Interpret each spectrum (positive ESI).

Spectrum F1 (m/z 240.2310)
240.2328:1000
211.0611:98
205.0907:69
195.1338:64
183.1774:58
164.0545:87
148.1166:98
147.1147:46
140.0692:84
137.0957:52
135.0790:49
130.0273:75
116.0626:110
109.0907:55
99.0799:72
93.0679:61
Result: Ion formula probably C15H30NO+. May be an in-source fragment. RT = 4.6 min

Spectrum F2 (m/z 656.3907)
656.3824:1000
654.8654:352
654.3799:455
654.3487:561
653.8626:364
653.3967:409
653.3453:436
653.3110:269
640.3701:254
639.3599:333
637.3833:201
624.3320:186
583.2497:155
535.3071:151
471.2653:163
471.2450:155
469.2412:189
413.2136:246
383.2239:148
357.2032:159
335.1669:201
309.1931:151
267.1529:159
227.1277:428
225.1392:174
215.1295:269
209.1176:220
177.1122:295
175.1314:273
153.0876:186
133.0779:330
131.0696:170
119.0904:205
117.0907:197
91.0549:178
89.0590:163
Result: By mass alone: 117.0907 C6H13O2+, 89.0590 C4H9O2+. RT = 5.1 min

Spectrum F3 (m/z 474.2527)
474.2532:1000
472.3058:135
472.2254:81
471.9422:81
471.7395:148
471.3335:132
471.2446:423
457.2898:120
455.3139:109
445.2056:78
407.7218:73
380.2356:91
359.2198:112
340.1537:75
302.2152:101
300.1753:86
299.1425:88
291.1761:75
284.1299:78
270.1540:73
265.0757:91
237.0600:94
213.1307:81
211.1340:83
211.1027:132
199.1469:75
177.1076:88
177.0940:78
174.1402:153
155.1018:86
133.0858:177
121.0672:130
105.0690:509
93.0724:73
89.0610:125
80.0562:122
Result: By mass alone: 133.0858 C6H13O3+, 105.0690 C8H9+. RT = 5.2 min
